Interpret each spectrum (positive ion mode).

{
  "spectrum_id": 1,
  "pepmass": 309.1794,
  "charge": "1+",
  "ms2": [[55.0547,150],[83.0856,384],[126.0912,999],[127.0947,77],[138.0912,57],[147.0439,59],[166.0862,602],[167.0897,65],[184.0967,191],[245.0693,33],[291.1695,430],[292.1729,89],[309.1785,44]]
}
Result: Mass differences fit H2O to 291.1695. Formula candidates: C16H25N2O4+, score 0.87. Top candidate: [M+H]+ of C16H24N2O4. Assuming C16H25N2O4+: peaks explained: 291.1695 C16H23N2O3+, 184.0967 C9H14NO3+, 166.0862 C9H12NO2+, 147.0439 C9H7O2+, 138.0912 C8H12NO+, 126.0912 C7H12NO+, 83.0856 C6H11+, 55.0547 C4H7+. Retention time: 2.7 min.

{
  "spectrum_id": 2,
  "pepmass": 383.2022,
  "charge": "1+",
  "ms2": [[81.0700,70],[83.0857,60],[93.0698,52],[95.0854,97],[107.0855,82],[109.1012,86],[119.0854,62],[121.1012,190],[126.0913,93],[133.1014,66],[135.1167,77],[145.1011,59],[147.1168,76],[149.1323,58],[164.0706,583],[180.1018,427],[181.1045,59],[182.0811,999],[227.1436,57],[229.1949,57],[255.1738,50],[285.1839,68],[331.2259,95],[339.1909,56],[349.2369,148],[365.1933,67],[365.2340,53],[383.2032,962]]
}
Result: Formula candidates: C15H31N2O9+, score 0.51. Top candidate: [M+H]+ of C15H30N2O9. Assuming C15H31N2O9+: fragment formulas: 365.1933 C15H29N2O8+, 182.0811 C9H12NO3+, 180.1018 C10H14NO2+, 164.0706 C9H10NO2+, 149.1323 C11H17+, 147.1168 C11H15+, 145.1011 C11H13+, 135.1167 C10H15+, 133.1014 C10H13+, 126.0913 C7H12NO+, 119.0854 C9H11+, 109.1012 C8H13+, 107.0855 C8H11+, 95.0854 C7H11+, 93.0698 C7H9+, 83.0857 C6H11+, 81.0700 C6H9+. Retention time: 2.8 min.

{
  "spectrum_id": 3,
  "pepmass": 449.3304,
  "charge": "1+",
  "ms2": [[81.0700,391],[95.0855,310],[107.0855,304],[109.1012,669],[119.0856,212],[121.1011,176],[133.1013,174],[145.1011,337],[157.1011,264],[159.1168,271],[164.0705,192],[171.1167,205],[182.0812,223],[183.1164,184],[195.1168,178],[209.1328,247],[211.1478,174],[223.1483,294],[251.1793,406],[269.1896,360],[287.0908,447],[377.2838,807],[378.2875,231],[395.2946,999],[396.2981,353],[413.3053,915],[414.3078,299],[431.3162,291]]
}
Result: Low-mass fragments fit 171.1167 C13H15+, 159.1168 C12H15+, 157.1011 C12H13+, 145.1011 C11H13+, 133.1013 C10H13+, 119.0856 C9H11+, 109.1012 C8H13+, 107.0855 C8H11+, 95.0855 C7H11+, 81.0700 C6H9+. Retention time: 2.8 min.

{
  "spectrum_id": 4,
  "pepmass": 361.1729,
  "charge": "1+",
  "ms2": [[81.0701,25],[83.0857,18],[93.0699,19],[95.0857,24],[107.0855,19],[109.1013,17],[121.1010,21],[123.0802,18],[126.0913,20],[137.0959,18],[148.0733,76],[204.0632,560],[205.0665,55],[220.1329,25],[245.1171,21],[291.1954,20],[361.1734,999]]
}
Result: Best ion formula, uncertain: C17H26N2NaO5+. Another ion of the same compound would help confirm this. Retention time: 2.9 min.
Assigned peaks: 361.1734: C17H26N2NaO5+ precursor; 220.1329: C13H18NO2+ (C4H8NNaO3 lost); 204.0632: C9H11NNaO3+ (C8H15NO2 lost); 148.0733: C7H11NNaO+; 95.0857: C7H11+; 81.0701: C6H9+

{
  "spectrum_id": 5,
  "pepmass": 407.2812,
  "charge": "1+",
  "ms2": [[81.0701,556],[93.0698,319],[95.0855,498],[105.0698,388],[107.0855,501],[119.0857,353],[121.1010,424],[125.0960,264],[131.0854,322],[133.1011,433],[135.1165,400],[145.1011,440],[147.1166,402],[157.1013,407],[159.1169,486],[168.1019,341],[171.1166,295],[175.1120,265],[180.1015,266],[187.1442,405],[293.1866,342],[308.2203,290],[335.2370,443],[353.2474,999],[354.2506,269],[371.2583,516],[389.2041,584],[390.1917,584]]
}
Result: Mass differences fit 2 H2O to 371.2583. Low-mass fragments fit 171.1166 C13H15+, 159.1169 C12H15+, 157.1013 C12H13+, 147.1166 C11H15+, 145.1011 C11H13+, 135.1165 C10H15+, 133.1011 C10H13+, 131.0854 C10H11+, 119.0857 C9H11+, 107.0855 C8H11+, 105.0698 C8H9+, 95.0855 C7H11+, 93.0698 C7H9+, 81.0701 C6H9+. Retention time: 2.9 min.

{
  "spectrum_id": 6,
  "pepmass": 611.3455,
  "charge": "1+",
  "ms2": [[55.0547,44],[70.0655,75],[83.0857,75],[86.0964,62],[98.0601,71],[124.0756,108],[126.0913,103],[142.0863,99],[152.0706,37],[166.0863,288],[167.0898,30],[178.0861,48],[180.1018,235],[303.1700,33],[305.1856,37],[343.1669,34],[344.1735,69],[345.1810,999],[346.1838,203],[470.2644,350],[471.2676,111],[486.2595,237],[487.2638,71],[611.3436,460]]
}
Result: Likely formula C33H46N4O7 ([M+H]+, ion C33H47N4O7+). Class: Tetrapyrroles and derivatives. Retention time: 2.9 min.
Assigned peaks: 611.3436: C33H47N4O7+ precursor; 486.2595: C26H36N3O6+ (C7H11NO lost); 470.2644: C26H36N3O5+ (C7H11NO2 lost); 345.1810: C19H25N2O4+; 180.1018: C10H14NO2+; 178.0861: C10H12NO2+; 166.0863: C9H12NO2+; 142.0863: C7H12NO2+; 126.0913: C7H12NO+; 124.0756: C7H10NO+; 98.0601: C5H8NO+; 86.0964: C5H12N+; 83.0857: C6H11+; 70.0655: C4H8N+; 55.0547: C4H7+
Ranked candidates for C33H46N4O7 [M+H]+: 9% CCC1C(C=C2NC(Cc3[nH]c(CC4NC(=O)C(C(C)O)=C4C)c(C)c3CCC(=O)O)=C(CCC(=O)O)C2C)NC(=O)C1C; 7% CCC1C(CC2=NC(Cc3[nH]c(CC4NC(=O)C(CCO)=C4C)c(C)c3CCC(=O)O)C(CCC(=O)O)=C2C)NC(=O)C1C (in silico); 4% CCC1=C(C)C(Cc2[nH]c(Cc3[nH]c(CC4NC(=O)C(C)C4CCO)c(C)c3CCC(=O)O)c(CCC(=O)O)c2C)NC1=O (in silico); 80% not listed

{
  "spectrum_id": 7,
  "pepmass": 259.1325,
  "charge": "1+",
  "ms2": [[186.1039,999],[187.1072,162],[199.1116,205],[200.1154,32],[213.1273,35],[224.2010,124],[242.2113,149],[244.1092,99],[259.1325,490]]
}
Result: Likely formula C16H18O3 ([M+H]+, ion C16H19O3+). Retention time: 3.0 min.
Assigned peaks: 259.1325: C16H19O3+ precursor; 199.1116: C14H15O+ (C2H4O2 lost); 186.1039: C13H14O+•

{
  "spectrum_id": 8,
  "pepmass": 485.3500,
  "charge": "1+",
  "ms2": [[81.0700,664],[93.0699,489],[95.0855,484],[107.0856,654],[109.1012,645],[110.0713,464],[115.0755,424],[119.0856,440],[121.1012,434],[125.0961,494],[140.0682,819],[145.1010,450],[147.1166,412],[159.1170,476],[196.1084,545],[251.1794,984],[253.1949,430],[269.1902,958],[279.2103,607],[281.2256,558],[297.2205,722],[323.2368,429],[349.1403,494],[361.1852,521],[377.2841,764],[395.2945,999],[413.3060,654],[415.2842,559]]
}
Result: Best ion formula, uncertain: C27H49O7+. A better scan would help confirm this. Retention time: 3.0 min.
Assigned peaks: 415.2842: C26H39O4+ (CH10O3 lost); 413.3060: C27H41O3+ (H8O4 lost); 395.2945: C27H39O2+ (H10O5 lost); 253.1949: C19H25+; 251.1794: C19H23+; 196.1084: C11H16O3+•; 159.1170: C12H15+; 147.1166: C11H15+; 145.1010: C11H13+; 125.0961: C8H13O+; 119.0856: C9H11+; 115.0755: C6H11O2+; 109.1012: C8H13+; 107.0856: C8H11+; 95.0855: C7H11+; 93.0699: C7H9+; 81.0700: C6H9+

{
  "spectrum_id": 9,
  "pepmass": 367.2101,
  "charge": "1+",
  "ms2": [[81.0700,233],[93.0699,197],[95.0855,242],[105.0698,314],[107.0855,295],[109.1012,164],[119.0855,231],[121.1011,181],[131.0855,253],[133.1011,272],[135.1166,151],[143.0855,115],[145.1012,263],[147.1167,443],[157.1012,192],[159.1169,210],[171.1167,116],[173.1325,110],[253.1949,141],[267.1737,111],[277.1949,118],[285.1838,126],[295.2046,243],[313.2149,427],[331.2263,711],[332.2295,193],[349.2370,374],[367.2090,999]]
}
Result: Likely formula C20H30O6 ([M+H]+, ion C20H31O6+). A better scan would help confirm this. Retention time: 3.0 min.
Assigned peaks: 367.2090: C20H31O6+ precursor; 285.1838: C19H25O2+ (CH6O4 lost); 267.1737: C19H23O+ (CH8O5 lost); 253.1949: C19H25+ (CH6O6 lost); 173.1325: C13H17+ (C7H14O6 lost); 171.1167: C13H15+ (C7H16O6 lost); 159.1169: C12H15+; 157.1012: C12H13+; 147.1167: C11H15+; 145.1012: C11H13+; 143.0855: C11H11+; 135.1166: C10H15+; 133.1011: C10H13+; 131.0855: C10H11+; 119.0855: C9H11+; 109.1012: C8H13+; 107.0855: C8H11+; 105.0698: C8H9+; 95.0855: C7H11+; 93.0699: C7H9+; 81.0700: C6H9+

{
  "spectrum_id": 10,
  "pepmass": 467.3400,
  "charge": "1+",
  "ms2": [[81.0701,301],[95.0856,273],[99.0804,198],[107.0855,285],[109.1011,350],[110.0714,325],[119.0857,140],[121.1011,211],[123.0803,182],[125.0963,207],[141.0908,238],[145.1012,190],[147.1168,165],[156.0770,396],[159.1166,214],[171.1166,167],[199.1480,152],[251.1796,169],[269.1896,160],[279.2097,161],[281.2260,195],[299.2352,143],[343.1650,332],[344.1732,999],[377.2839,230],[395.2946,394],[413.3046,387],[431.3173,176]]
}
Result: Likely formula C27H46O6 ([M+H]+, ion C27H47O6+). A better scan would help confirm this. Retention time: 3.1 min.
Assigned peaks: 431.3173: C27H43O4+ (2 H2O lost); 413.3046: C27H41O3+ (3 H2O lost); 395.2946: C27H39O2+ (H8O4 lost); 377.2839: C27H37O+ (H10O5 lost); 251.1796: C19H23+; 199.1480: C15H19+; 171.1166: C13H15+; 159.1166: C12H15+; 147.1168: C11H15+; 145.1012: C11H13+; 141.0908: C8H13O2+; 125.0963: C8H13O+; 123.0803: C8H11O+; 119.0857: C9H11+; 109.1011: C8H13+; 107.0855: C8H11+; 99.0804: C6H11O+; 95.0856: C7H11+; 81.0701: C6H9+

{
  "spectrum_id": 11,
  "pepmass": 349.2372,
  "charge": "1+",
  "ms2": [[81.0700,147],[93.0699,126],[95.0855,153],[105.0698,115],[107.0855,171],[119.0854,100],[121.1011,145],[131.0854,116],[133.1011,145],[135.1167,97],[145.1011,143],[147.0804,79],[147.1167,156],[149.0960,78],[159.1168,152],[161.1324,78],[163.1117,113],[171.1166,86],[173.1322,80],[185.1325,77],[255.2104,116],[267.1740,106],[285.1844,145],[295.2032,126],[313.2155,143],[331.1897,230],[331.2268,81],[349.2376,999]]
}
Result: The ion is C21H33O4+. Retention time: 3.1 min.
Assigned peaks: 349.2376: C21H33O4+ precursor; 331.2268: C21H31O3+ (H2O lost); 313.2155: C21H29O2+ (2 H2O lost); 285.1844: C19H25O2+ (C2H8O2 lost); 267.1740: C19H23O+ (C2H10O3 lost); 255.2104: C19H27+ (C2H6O4 lost); 185.1325: C14H17+ (C7H16O4 lost); 173.1322: C13H17+ (C8H16O4 lost); 171.1166: C13H15+ (C8H18O4 lost); 163.1117: C11H15O+ (C10H18O3 lost); 161.1324: C12H17+ (C9H16O4 lost); 159.1168: C12H15+ (C9H18O4 lost); 149.0960: C10H13O+; 147.1167: C11H15+; 147.0804: C10H11O+; 145.1011: C11H13+; 135.1167: C10H15+; 133.1011: C10H13+; 131.0854: C10H11+; 119.0854: C9H11+; 107.0855: C8H11+; 105.0698: C8H9+; 95.0855: C7H11+; 93.0699: C7H9+; 81.0700: C6H9+

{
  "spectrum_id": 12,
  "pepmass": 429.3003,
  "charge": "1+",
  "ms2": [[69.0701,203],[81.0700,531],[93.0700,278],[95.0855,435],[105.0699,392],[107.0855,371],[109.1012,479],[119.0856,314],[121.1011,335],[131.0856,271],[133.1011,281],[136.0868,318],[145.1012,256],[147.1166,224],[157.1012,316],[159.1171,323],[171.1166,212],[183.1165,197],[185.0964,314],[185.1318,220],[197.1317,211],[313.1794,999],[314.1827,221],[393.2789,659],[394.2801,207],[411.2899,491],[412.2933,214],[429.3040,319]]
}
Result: Mass differences fit H2O to 411.2899, 2 H2O to 393.2789. Low-mass fragments fit 171.1166 C13H15+, 159.1171 C12H15+, 157.1012 C12H13+, 147.1166 C11H15+, 145.1012 C11H13+, 133.1011 C10H13+, 131.0856 C10H11+, 119.0856 C9H11+, 109.1012 C8H13+, 107.0855 C8H11+, 105.0699 C8H9+, 95.0855 C7H11+, 93.0700 C7H9+, 81.0700 C6H9+, 69.0701 C5H9+. Retention time: 3.1 min.

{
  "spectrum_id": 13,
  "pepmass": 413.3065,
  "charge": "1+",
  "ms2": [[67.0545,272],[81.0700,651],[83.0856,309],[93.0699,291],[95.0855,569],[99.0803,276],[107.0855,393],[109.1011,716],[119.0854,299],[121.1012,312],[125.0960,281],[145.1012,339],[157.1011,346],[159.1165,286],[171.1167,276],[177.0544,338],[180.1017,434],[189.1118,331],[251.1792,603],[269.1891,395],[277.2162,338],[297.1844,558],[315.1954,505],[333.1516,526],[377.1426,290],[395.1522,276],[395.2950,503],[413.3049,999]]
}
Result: Likely formula C27H40O3 ([M+H]+, ion C27H41O3+). A better scan would help confirm this. Retention time: 3.1 min.
Assigned peaks: 413.3049: C27H41O3+ precursor; 395.2950: C27H39O2+ (H2O lost); 315.1954: C20H27O3+ (C7H14 lost); 297.1844: C20H25O2+ (C7H16O lost); 277.2162: C18H29O2+ (C9H12O lost); 269.1891: C19H25O+ (C8H16O2 lost); 251.1792: C19H23+ (C8H18O3 lost); 177.0544: C10H9O3+; 171.1167: C13H15+; 159.1165: C12H15+; 157.1011: C12H13+; 145.1012: C11H13+; 125.0960: C8H13O+; 119.0854: C9H11+; 109.1011: C8H13+; 107.0855: C8H11+; 99.0803: C6H11O+; 95.0855: C7H11+; 93.0699: C7H9+; 83.0856: C6H11+; 81.0700: C6H9+; 67.0545: C5H7+
Ranked candidates: 37% Calcipotriol, C=C1C(=CC=C2CCCC3(C)C2CCC3C(C)C=CC(O)C2CC2)CC(O)CC1O as [M+H]+; 3% dihydroxy-24-oxocalciol, C=C1C(=CC=C2CCCC3(C)C2CCC3C(C)CCC(=O)C(C)(C)O)CC(O)CC1O as [M+H-H2O]+; 60% not listed

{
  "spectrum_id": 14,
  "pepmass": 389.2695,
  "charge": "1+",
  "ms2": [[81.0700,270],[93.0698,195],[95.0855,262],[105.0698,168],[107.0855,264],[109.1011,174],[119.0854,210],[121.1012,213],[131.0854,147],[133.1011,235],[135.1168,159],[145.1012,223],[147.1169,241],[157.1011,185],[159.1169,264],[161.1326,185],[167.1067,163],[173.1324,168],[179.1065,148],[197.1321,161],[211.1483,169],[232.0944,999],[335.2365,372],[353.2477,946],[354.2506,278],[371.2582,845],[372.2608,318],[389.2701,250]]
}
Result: The ion is C24H37O4+. Retention time: 3.2 min.
Assigned peaks: 389.2701: C24H37O4+ precursor; 371.2582: C24H35O3+ (H2O lost); 353.2477: C24H33O2+ (2 H2O lost); 335.2365: C24H31O+ (3 H2O lost); 211.1483: C16H19+ (C8H18O4 lost); 197.1321: C15H17+ (C9H20O4 lost); 179.1065: C11H15O2+; 173.1324: C13H17+; 167.1067: C10H15O2+; 161.1326: C12H17+; 159.1169: C12H15+; 157.1011: C12H13+; 147.1169: C11H15+; 145.1012: C11H13+; 135.1168: C10H15+; 133.1011: C10H13+; 131.0854: C10H11+; 119.0854: C9H11+; 109.1011: C8H13+; 107.0855: C8H11+; 105.0698: C8H9+; 95.0855: C7H11+; 93.0698: C7H9+; 81.0700: C6H9+
Ranked candidates for C24H36O4 [M+H]+: 7% 7alpha-hydroxy-3-oxochol-4-en-24-oate, CC(CCC(=O)O)C1CCC2C3C(O)CC4=CC(=O)CCC4(C)C3CCC12C; 4% 3,6-Diketocholanic acid, CC(CCC(=O)O)C1CCC2C3CC(=O)C4CC(=O)CCC4(C)C3CCC12C; 89% not listed

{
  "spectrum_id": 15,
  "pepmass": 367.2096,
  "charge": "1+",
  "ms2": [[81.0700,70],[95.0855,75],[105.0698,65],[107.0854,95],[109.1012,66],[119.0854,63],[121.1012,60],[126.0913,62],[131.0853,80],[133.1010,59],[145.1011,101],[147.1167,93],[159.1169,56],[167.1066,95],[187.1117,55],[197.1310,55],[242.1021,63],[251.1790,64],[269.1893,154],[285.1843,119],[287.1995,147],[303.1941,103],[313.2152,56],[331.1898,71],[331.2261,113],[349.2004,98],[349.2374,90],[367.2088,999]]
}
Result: Best ion formula, uncertain: C20H31O6+. A better scan would help confirm this. Retention time: 3.2 min.
Assigned peaks: 367.2088: C20H31O6+ precursor; 349.2004: C20H29O5+ (H2O lost); 331.1898: C20H27O4+ (2 H2O lost); 303.1941: C19H27O3+ (CH2O2 + H2O lost); 287.1995: C19H27O2+ (CH4O4 lost); 285.1843: C19H25O2+ (CH6O4 lost); 269.1893: C19H25O+ (CH6O5 lost); 251.1790: C19H23+ (CH8O6 lost); 187.1117: C13H15O+ (C7H16O5 lost); 167.1066: C10H15O2+; 159.1169: C12H15+; 147.1167: C11H15+; 145.1011: C11H13+; 133.1010: C10H13+; 131.0853: C10H11+; 119.0854: C9H11+; 109.1012: C8H13+; 107.0854: C8H11+; 105.0698: C8H9+; 95.0855: C7H11+; 81.0700: C6H9+

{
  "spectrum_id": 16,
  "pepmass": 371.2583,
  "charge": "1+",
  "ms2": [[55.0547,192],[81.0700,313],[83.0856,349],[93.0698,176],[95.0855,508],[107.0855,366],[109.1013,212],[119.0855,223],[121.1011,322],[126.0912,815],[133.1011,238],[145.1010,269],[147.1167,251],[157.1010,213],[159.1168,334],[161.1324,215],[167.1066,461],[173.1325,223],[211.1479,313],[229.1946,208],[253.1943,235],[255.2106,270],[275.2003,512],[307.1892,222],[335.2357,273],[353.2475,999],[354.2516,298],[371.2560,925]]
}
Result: Likely formula C24H38O5 ([M+H-2H2O]+, ion C24H35O3+). Retention time: 3.2 min.
Assigned peaks: 371.2560: C24H35O3+ precursor; 353.2475: C24H33O2+ (H2O lost); 335.2357: C24H31O+ (2 H2O lost); 275.2003: C18H27O2+ (C6H8O lost); 255.2106: C19H27+ (C5H8O3 lost); 253.1943: C19H25+ (C5H10O3 lost); 229.1946: C17H25+ (C7H10O3 lost); 211.1479: C16H19+ (C8H16O3 lost); 173.1325: C13H17+ (C11H18O3 lost); 167.1066: C10H15O2+; 161.1324: C12H17+; 159.1168: C12H15+; 157.1010: C12H13+; 147.1167: C11H15+; 145.1010: C11H13+; 133.1011: C10H13+; 119.0855: C9H11+; 109.1013: C8H13+; 107.0855: C8H11+; 95.0855: C7H11+; 93.0698: C7H9+; 83.0856: C6H11+; 81.0700: C6H9+; 55.0547: C4H7+

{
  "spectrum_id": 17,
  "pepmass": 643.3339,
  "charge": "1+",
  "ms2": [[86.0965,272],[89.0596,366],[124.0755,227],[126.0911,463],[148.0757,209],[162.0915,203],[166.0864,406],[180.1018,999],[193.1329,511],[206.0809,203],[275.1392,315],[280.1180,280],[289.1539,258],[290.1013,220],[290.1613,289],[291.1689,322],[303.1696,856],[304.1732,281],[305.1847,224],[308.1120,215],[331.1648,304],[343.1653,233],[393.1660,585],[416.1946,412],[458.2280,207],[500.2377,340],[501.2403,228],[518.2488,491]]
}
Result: Likely formula C33H46N4O9 ([M+H]+, ion C33H47N4O9+). A better scan would help confirm this. Retention time: 3.3 min.
Assigned peaks: 518.2488: C26H36N3O8+ (C7H11NO lost); 501.2403: C30H33N2O5+ (C3H14N2O4 lost); 500.2377: C26H34N3O7+ (C7H13NO2 lost); 458.2280: C24H32N3O6+ (C9H15NO3 lost); 416.1946: C22H28N2O6+•; 393.1660: C19H25N2O7+; 343.1653: C19H23N2O4+; 331.1648: C18H23N2O4+; 308.1120: C15H18NO6+; 305.1847: C17H25N2O3+; 303.1696: C17H23N2O3+; 291.1689: C16H23N2O3+; 290.1613: C13H24NO6+; 290.1013: C15H16NO5+; 289.1539: C16H21N2O3+; 280.1180: C14H18NO5+; 275.1392: C15H19N2O3+; 206.0809: C11H12NO3+; 193.1329: C11H17N2O+; 180.1018: C10H14NO2+; 166.0864: C9H12NO2+; 162.0915: C10H12NO+; 148.0757: C9H10NO+; 126.0911: C7H12NO+; 124.0755: C7H10NO+; 86.0965: C5H12N+

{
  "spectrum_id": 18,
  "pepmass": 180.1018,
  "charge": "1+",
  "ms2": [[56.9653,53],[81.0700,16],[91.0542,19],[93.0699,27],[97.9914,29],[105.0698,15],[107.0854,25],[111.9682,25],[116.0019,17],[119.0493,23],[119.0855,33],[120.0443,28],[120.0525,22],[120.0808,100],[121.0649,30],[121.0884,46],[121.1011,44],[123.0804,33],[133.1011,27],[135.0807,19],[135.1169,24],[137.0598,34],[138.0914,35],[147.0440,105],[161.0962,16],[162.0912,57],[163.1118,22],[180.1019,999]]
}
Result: Likely formula C10H13NO2 ([M+H]+, ion C10H14NO2+). Retention time: 3.4 min.
Assigned peaks: 180.1019: C10H14NO2+ precursor; 162.0912: C10H12NO+ (H2O lost); 138.0914: C8H12NO+ (C2H2O lost); 137.0598: C8H9O2+ (C2H5N lost); 135.0807: C9H11O+ (CH3NO lost); 123.0804: C8H11O+ (C2H3NO lost); 121.0649: C8H9O+ (C2H5NO lost); 120.0808: C8H10N+ (C2H4O2 lost); 120.0443: C7H6NO+ (C3H8O lost); 119.0855: C9H11+ (CH3NO2 lost); 119.0493: C8H7O+ (C2H7NO lost); 107.0854: C8H11+ (C2H3NO2 lost); 105.0698: C8H9+ (C2H5NO2 lost); 93.0699: C7H9+ (C3H5NO2 lost); 91.0542: C7H7+ (C3H7NO2 lost); 81.0700: C6H9+ (C4H5NO2 lost)

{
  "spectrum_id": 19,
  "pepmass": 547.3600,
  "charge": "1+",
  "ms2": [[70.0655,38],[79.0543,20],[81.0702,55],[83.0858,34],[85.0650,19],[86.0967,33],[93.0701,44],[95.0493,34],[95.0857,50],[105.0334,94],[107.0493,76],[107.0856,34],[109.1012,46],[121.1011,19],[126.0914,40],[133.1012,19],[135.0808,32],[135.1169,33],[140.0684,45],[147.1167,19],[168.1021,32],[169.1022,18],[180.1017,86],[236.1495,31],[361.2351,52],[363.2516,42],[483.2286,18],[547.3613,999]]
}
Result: Low-mass fragments fit 169.1022 C13H13+, 147.1167 C11H15+, 135.1169 C10H15+, 133.1012 C10H13+, 109.1012 C8H13+, 107.0856 C8H11+, 95.0857 C7H11+, 93.0701 C7H9+, 86.0967 C5H12N+, 83.0858 C6H11+, 81.0702 C6H9+, 79.0543 C6H7+, 70.0655 C4H8N+. Formula candidates: C27H51N2O9+, score 0.28. Retention time: 3.4 min.

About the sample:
Species: Rattus norvegicus
Mass spectrometer: Q Exactive
Study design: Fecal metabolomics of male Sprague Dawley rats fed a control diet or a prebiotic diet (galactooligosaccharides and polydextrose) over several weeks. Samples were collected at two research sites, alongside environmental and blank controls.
Material: feces
Title: ONR RatStudy
Tags: Sleep Deprivation
